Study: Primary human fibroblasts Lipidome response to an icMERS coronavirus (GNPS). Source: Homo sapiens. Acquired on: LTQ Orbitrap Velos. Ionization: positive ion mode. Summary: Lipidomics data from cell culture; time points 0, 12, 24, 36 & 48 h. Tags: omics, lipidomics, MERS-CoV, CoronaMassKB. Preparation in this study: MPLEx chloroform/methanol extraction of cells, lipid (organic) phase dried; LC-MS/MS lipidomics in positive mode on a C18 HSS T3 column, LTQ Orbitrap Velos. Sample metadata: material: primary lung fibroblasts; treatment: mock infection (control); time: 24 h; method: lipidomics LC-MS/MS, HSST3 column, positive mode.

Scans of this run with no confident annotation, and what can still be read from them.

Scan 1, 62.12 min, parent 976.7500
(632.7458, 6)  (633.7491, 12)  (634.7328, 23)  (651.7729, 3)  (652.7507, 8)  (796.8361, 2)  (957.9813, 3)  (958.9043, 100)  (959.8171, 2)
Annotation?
Best ion formula, uncertain: C54H104NO13+. The selected precursor is its M+2 isotope peak.

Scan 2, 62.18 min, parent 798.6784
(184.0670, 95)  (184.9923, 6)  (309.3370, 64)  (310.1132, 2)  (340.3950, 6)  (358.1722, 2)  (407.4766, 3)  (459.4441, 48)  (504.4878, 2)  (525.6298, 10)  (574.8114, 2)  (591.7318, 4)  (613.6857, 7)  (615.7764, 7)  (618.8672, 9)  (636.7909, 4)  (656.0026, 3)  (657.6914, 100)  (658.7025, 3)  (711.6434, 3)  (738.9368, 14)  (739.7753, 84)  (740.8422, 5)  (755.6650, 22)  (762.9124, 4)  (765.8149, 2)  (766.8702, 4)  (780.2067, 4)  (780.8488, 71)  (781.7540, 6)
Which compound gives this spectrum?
Composition C47H92NO8+; not identified further. This scan alone may not settle the call.

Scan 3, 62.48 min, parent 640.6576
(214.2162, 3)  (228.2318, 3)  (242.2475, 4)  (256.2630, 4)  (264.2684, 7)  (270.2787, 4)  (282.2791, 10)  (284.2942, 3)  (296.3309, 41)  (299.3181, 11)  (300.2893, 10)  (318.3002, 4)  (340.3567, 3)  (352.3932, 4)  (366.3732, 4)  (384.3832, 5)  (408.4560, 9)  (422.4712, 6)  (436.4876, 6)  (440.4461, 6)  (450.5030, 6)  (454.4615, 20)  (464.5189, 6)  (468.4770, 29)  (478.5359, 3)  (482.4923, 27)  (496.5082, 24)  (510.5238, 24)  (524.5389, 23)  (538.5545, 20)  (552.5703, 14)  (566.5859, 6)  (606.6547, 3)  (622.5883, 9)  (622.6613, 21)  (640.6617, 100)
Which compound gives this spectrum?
Candidate ion formulas, none certain: C41H86NO3+ (90% of fragment height).

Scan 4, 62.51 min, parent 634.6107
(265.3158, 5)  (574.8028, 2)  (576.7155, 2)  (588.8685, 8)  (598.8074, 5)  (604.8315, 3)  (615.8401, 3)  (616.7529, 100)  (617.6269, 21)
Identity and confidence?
Composition C41H80NO3+; not identified further. This scan alone may not settle the call.

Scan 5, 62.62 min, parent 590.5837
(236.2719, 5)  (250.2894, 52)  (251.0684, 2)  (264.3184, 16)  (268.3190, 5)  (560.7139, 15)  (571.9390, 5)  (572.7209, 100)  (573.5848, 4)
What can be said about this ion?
Composition C39H76NO2+; not identified further. This scan alone may not settle the call. Much of the strong signal is not assigned to this ion.

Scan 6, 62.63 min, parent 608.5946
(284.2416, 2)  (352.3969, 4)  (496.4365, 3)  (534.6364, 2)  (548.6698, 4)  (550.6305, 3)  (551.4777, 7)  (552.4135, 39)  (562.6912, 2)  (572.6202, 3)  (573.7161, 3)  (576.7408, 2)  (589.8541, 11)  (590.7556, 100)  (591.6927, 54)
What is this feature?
Best ion formula, uncertain: C39H78NO3+. This scan alone may not settle the call.

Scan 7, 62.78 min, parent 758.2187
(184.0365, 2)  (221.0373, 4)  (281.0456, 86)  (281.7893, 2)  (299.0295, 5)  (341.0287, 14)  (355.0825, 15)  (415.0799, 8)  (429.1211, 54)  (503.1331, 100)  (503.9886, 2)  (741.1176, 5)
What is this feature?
Likely siloxane background ion. This scan alone may not settle the call.

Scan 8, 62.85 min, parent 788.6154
(184.1130, 100)[C13H14N+]  (185.0940, 5)[C6H18O4P+]  (603.6331, 13)  (647.8529, 14)  (769.9839, 4)  (770.9359, 8)
Best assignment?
Likely the lipid PC 36:1 (C44H86NO8P, [M+H]+).

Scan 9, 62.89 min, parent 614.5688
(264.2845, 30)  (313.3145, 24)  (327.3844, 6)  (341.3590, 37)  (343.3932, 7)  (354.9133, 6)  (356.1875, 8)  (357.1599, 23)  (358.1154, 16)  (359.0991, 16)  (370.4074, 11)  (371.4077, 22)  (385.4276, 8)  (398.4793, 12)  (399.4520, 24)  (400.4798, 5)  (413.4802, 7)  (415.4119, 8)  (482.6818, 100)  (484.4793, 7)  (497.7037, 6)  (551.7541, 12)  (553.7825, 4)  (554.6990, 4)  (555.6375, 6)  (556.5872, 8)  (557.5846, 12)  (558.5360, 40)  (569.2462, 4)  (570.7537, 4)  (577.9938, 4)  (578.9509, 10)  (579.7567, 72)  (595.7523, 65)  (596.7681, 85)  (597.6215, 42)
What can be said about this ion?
Best ion formula, uncertain: C37H76NO5+. This scan alone may not settle the call.

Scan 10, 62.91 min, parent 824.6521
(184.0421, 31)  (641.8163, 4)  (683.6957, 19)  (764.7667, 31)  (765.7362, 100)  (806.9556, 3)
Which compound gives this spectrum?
Best ion formula, uncertain: C48H91NO7P+. This scan alone may not settle the call. Much of the strong signal is not assigned to this ion.

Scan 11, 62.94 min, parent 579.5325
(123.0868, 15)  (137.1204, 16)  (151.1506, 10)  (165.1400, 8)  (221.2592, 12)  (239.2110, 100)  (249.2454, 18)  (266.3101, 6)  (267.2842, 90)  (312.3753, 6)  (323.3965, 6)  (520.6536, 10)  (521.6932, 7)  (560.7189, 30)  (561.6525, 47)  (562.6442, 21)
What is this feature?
Composition C37H71O4+; not identified further. This scan alone may not settle the call.

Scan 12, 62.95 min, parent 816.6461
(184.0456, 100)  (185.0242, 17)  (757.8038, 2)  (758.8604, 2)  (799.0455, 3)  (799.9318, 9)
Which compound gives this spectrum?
Best ion formula, uncertain: C46H91NO8P+.

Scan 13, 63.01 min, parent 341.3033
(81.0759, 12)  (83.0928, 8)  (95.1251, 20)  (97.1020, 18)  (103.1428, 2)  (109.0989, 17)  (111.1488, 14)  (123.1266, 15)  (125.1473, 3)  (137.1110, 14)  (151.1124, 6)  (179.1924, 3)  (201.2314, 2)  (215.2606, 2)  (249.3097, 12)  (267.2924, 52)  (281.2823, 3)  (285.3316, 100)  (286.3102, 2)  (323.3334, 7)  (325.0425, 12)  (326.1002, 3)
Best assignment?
Composition C21H41O3+; not identified further. This scan alone may not settle the call.

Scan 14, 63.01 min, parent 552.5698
(95.0855, 20)[C7H11+]  (97.1011, 16)[C7H13+]  (109.1011, 13)[C8H13+]  (111.1170, 8)[C8H15+]  (112.0998, 6)  (114.0911, 7)[C6H12NO+]  (123.1172, 10)[C9H15+]  (137.1323, 6)[C10H17+]  (153.1390, 8)  (154.1222, 11)[C9H16NO+]  (155.1178, 28)  (170.1413, 9)  (239.2384, 6)[C16H31O+]  (253.2536, 15)[C17H33O+]  (267.2676, 13)[C18H35O+]  (268.3004, 10)[C18H38N+]  (270.3170, 7)[C18H40N+]  (282.3151, 8)[C19H40N+]  (284.2950, 7)[C18H38NO+]  (286.3108, 5)[C18H40NO+]  (296.2952, 6)[C19H38NO+]  (296.3308, 89)[C20H42N+]  (300.3257, 22)[C19H42NO+]  (439.4685, 13)  (440.2090, 6)  (493.5157, 7)  (496.2679, 17)  (522.5599, 5)[C35H72NO+]  (534.5544, 100)  (534.6246, 18)
What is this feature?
C36H74NO2+; most likely C36H73NO2 as [M+H]+. No structure assigned.
Ranked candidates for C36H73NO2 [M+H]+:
6% N-(1-hydroxyoctadecan-2-yl)octadecanamide, CCCCCCCCCCCCCCCCCC(=O)NC(CO)CCCCCCCCCCCCCCCC
5% N-hydroxy-N-octadecyloctadecanamide, CCCCCCCCCCCCCCCCCCN(O)C(=O)CCCCCCCCCCCCCCCCC
89% something else

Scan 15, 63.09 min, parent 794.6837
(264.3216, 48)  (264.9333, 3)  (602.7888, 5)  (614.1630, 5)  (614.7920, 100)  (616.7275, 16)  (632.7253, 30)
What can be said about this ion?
Composition C48H92NO7+; not identified further. This scan alone may not settle the call. Much of the strong signal is not assigned to this ion.
